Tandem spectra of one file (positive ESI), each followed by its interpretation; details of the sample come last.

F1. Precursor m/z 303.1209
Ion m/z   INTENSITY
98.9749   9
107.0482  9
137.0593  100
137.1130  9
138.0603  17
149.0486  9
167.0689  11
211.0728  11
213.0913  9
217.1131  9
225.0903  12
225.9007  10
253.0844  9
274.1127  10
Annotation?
Ion formula C17H19O5+; adduct and structure open. This scan alone may not settle the call. RT = 2.1 min.
Annotated peaks: 107.0482: C7H7O+ | 137.0593: C8H9O2+ | 167.0689: C9H11O3+ | 213.0913: C14H13O2+ (loss of C3H6O3) | 225.0903: C15H13O2+ (loss of C2H6O3) | 253.0844: C16H13O3+ (loss of CH6O2)

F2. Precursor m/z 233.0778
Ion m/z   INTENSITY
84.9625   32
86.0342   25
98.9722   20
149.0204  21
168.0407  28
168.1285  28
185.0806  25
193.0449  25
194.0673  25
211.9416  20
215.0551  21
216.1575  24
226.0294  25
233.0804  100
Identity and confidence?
Best ion formula, uncertain: C11H14NaO4+. This ion alone may not settle the call. RT = 2.2 min

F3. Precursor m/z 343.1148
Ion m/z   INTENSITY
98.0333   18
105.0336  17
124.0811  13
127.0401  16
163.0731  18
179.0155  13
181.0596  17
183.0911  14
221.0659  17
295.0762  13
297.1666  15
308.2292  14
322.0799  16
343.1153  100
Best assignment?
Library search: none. Formula: undetermined. Mass differences fit C6H10O5 to 181.0596. By mass alone: 98.0333 C3H4N3O+. RT = 2.2 min

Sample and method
Mass spectrometer: maXis
This injection: method: reverse phase C18, positive ESI, Maxis Impact II; run type: blank
Study: Lululemon clothes study
Accession: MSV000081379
